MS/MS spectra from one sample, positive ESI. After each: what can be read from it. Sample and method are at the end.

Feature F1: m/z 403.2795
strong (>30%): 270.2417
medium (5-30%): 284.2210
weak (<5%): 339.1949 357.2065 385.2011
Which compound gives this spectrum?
Assigned ions: 284.2210 C16H30NO3+, 270.2417 C16H32NO2+. Ion C20H39N2O6+, likely [M+H]+ of C20H38N2O6; structure open. tR 7.3 min.
Candidates for C20H38N2O6 [M+H]+, with the chance of each: CCCCCCCCCCCC(=O)N(CCO)CCN(CC(=O)O)CC(=O)O 0.10; none of these 0.90

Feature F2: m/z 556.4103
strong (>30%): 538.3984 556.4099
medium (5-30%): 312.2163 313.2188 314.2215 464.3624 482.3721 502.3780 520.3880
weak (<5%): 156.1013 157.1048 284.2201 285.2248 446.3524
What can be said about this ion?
Fragment formulas: 538.3984 C33H52N3O3+, 520.3880 C33H50N3O2+, 502.3780 C33H48N3O+, 482.3721 C30H48N3O2+, 464.3624 C30H46N3O+, 314.2215 C19H28N3O+. Ion formula probably C33H54N3O4+. tR 7.3 min.

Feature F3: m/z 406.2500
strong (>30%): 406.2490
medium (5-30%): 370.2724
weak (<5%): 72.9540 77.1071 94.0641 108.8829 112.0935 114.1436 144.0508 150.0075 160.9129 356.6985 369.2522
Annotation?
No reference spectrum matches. No formula scored well. Losses from the precursor: HCl to 370.2724. Small ions: 94.0641 C6H8N+. tR 7.4 min.

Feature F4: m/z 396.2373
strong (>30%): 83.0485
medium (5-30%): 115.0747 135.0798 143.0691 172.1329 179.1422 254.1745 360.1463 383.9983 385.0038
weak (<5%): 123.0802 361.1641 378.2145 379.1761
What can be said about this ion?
Fragment formulas: 179.1422 C12H19O+, 143.0691 C7H11O3+, 115.0747 C6H11O2+, 83.0485 C5H7O+. Ion formula probably C21H34NO6+. tR 7.4 min.

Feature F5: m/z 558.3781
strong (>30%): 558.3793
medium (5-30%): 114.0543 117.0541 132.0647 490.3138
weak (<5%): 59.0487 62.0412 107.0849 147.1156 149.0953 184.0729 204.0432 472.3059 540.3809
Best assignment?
Ion formula probably C33H52NO6+. A better scan would help confirm this. tR 7.4 min.

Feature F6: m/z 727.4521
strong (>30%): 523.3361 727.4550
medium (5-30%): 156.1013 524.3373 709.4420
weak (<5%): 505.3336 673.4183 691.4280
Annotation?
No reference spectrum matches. Tentative formulas, best first: C41H63N2O9+, score 0.37. Losses from the precursor: H2O to 709.4420. Small ions: 156.1013 C8H14NO2+. tR 7.4 min.

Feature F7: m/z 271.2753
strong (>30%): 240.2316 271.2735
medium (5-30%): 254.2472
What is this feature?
Main product ions: 254.2472 C16H32NO+, 240.2316 C15H30NO+. [M+H]+ of C16H34N2O; a weak lead is N-[3-(methylamino)propyl]dodecanamide, CCCCCCCCCCCC(=O)NCCCNC or something close to it. tR 7.4 min.
Candidates for C16H34N2O [M+H]+, with the chance of each: N-[3-(methylamino)propyl]dodecanamide, CCCCCCCCCCCC(=O)NCCCNC 0.67; none of these 0.33

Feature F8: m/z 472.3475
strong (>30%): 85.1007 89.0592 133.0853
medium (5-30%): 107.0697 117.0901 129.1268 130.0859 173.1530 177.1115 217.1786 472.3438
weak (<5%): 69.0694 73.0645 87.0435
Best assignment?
Main product ions: 133.0853 C6H13O3+, 89.0592 C4H9O2+, 85.1007 C6H13+. Tentatively CCCCCCOCCOCCOCCOCCOCCOCCOCCOCCO (C22H46O9, [M+NH4]+). tR 7.5 min.
Candidates for C22H46O9 [M+NH4]+, with the chance of each: CCCCCCOCCOCCOCCOCCOCCOCCOCCOCCO 0.59; CCC(C)CCOCCOCCOCCOCCOCCOCCOCCOCCO 0.08; none of these 0.33

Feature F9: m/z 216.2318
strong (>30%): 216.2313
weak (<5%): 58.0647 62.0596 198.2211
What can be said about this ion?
Main product ions: 198.2211 C13H28N+, 58.0647 C3H8N+. Ion C13H30NO+, likely [M+H]+ of C13H29NO; structure open. tR 7.5 min.
Candidates for C13H29NO [M+H]+, with the chance of each: 11-(dimethylamino)undecan-2-ol, CC(O)CCCCCCCCCN(C)C 0.20; 11-(dimethylamino)undecan-1-ol, CN(C)CCCCCCCCCCCO 0.11; 1-(decylamino)propan-2-ol, CCCCCCCCCCNCC(C)O 0.06; none of these 0.63

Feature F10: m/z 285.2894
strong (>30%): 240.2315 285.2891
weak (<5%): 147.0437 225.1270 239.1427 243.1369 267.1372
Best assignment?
[M+H]+ of C17H36N2O; a weak lead is N-[3-(Dimethylamino)propyl]dodecanamide, CCCCCCCCCCCC(=O)NCCCN(C)C or something close to it. tR 7.5 min.
Candidates for C17H36N2O [M+H]+, with the chance of each: N-[3-(Dimethylamino)propyl]dodecanamide, CCCCCCCCCCCC(=O)NCCCN(C)C 0.66; none of these 0.34

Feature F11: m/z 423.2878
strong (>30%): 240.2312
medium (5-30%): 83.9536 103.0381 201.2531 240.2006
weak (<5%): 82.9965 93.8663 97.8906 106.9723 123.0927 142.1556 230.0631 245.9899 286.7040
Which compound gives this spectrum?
Assigned ions: 240.2312 C15H30NO+, 103.0381 C4H7O3+. [M+H]+ of C20H42N2O5S; a weak lead is CCCCCCCCCCCC(=O)NCCC[N+](C)(C)CC(O)CS(=O)(=O)[O-] or something close to it. tR 7.6 min.
Candidates for C20H42N2O5S [M+H]+, with the chance of each: CCCCCCCCCCCC(=O)NCCC[N+](C)(C)CC(O)CS(=O)(=O)[O-] 0.66; none of these 0.34

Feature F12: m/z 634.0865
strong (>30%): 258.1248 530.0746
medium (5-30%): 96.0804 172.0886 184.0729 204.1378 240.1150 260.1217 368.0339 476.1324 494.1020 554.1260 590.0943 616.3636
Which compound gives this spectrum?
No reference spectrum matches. No formula scored well. Losses from the precursor: CO2 to 590.0943, SO3 to 554.1260. Small ions: 96.0804 C6H10N+. tR 7.7 min.

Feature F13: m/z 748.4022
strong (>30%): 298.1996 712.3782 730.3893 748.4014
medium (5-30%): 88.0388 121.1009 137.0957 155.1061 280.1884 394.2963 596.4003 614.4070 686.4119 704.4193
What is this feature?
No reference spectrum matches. Tentative formulas, best first: C36H63NO13P+, score 0.68. If right, neutral C36H62NO13P, [M+H]+. If C36H63NO13P+: fragment formulas: 730.3893 C36H61NO12P+, 712.3782 C36H59NO11P+, 298.1996 C16H28NO4+, 155.1061 C9H15O2+, 137.0957 C9H13O+, 88.0388 C3H6NO2+. Losses from the precursor: H2O to 730.3893, 2 H2O to 712.3782. tR 7.7 min.

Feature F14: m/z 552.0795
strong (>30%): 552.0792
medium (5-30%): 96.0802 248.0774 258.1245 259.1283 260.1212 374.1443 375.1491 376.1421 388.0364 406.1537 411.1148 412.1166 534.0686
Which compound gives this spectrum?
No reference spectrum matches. No formula scored well. Losses from the precursor: H2O to 534.0686. Small ions: 96.0802 C6H10N+. tR 7.7 min.

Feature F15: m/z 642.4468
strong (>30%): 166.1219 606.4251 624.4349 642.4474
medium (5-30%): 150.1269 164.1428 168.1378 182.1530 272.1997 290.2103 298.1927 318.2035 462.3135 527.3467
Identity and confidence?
Fragments: 624.4349 C37H58N3O5+, 606.4251 C37H56N3O4+, 166.1219 C10H16NO+. Ion formula probably C37H60N3O6+. tR 7.7 min.

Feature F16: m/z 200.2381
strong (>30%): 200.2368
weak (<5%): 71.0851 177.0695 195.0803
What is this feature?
Ion formula probably C13H30N+. tR 7.8 min.

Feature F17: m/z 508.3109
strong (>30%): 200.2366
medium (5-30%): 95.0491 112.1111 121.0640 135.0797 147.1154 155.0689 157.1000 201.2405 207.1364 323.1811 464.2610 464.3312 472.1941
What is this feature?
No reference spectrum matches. No formula scored well. Small ions: 147.1154 C11H15+, 135.0797 C9H11O+, 112.1111 C7H14N+. tR 7.8 min.

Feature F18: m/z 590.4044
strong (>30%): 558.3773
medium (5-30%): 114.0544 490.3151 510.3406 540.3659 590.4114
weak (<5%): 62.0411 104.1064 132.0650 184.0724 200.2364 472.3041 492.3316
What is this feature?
Peaks explained: 558.3773 C33H52NO6+, 540.3659 C33H50NO5+, 510.3406 C28H48NO7+. Ion C34H56NO7+, likely [M+H]+ of C34H55NO7; structure open. tR 7.9 min.

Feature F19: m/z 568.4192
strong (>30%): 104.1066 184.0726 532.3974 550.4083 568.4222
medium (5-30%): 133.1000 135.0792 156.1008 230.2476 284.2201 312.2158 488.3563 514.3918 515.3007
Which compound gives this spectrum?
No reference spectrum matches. No formula scored well. Losses from the precursor: H2O to 550.4083, 2 H2O to 532.3974. Small ions: 133.1000 C10H13+, 104.1066 C5H14NO+. Possible markers: 104.1066 (choline). tR 8.1 min.

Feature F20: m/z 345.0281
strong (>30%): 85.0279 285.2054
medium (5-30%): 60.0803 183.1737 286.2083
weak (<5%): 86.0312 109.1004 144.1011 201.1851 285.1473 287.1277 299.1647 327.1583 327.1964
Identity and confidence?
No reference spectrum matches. No formula scored well. Small ions: 85.0279 C4H5O2+, 60.0803 C3H10N+. Possible markers: 85.0279 (the acylcarnitine marker). tR 8.2 min.

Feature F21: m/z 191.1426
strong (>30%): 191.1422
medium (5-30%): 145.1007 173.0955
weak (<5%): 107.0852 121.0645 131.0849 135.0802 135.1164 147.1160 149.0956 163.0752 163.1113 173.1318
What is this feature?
Fragment formulas: 163.1113 C11H15O+, 149.0956 C10H13O+, 145.1007 C11H13+, 131.0849 C10H11+. Composition C13H19O+; not identified further. tR 8.3 min.

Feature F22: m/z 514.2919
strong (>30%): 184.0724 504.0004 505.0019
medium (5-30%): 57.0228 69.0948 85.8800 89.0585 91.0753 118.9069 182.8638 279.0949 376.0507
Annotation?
Ion formula probably C26H45NO7P+. A better scan would help confirm this. tR 8.3 min.

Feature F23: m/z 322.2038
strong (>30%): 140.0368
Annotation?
Ion C15H32NO4S+, likely [M+H]+ of C15H31NO4S; structure open. tR 8.4 min.
Candidates for C15H31NO4S [M+H]+, with the chance of each: 2-[dodecanoyl(methyl)amino]ethanesulfonic acid, CCCCCCCCCCCC(=O)N(C)CCS(=O)(=O)O 0.41; none of these 0.59

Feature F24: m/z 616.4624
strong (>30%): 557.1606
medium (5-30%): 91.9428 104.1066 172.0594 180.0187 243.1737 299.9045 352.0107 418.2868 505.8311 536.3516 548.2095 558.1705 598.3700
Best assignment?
Composition C30H66NO11+; not identified further. A better scan would help confirm this. tR 8.4 min.

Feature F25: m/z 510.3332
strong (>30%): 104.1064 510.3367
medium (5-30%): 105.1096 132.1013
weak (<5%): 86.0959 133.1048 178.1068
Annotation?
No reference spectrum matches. No formula scored well. Small ions: 132.1013 C6H14NO2+, 104.1064 C5H14NO+. Possible markers: 104.1064 (choline). tR 8.5 min.

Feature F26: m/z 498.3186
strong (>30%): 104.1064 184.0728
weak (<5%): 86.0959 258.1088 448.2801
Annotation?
Assigned ions: 184.0728 C5H15NO4P+, 104.1064 C5H14NO+, 86.0959 C5H12N+. Tentatively the lipid LPC 15:0;O (C23H48NO8P, [M+H]+). tR 8.5 min.

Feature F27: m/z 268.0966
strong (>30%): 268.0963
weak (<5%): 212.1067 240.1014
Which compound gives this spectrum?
Composition C16H14NO3+; not identified further. A better scan would help confirm this. tR 8.5 min.
Candidates, with the chance of each: Coumarin 343, O=C(O)c1cc2cc3c4c(c2oc1=O)CCCN4CCC3 as [M+H-H2O]+ 0.30; 1-(4-methoxyphenyl)-4-phenylazetidine-2,3-dione, COc1ccc(N2C(=O)C(=O)C2c2ccccc2)cc1 as [M+H]+ 0.07; none of these 0.63

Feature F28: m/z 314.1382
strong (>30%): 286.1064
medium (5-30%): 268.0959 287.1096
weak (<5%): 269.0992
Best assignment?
Fragments: 286.1064 C16H16NO4+, 268.0959 C16H14NO3+. Likely Coumarin 314, CCOC(=O)c1cc2cc3c4c(c2oc1=O)CCCN4CCC3 (C18H19NO4, [M+H]+). tR 8.5 min.
Candidates for C18H19NO4 [M+H]+, with the chance of each: Coumarin 314, CCOC(=O)c1cc2cc3c4c(c2oc1=O)CCCN4CCC3 0.86; none of these 0.14

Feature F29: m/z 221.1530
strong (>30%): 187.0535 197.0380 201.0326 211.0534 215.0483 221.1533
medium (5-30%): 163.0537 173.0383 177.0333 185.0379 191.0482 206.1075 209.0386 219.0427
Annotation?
Ion formula probably C14H21O2+. The call may need more than this one scan. tR 8.6 min.

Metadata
Source given for the study: environmental samples
Instrument: LTQ Orbitrap Elite
Study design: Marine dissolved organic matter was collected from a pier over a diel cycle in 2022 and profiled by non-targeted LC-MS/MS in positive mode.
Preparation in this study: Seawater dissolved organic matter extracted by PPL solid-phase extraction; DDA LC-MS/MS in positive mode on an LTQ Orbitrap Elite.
Extract: PPL solid-phase extraction
Setting: coastal pier, diel sampling
Material: seawater dissolved organic matter
Method: positive mode DDA LC-MS/MS, LTQ Orbitrap Elite
Dataset: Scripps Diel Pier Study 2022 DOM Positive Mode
Tags: DOM, Non-targeted LC-MS/MS, marine, diel
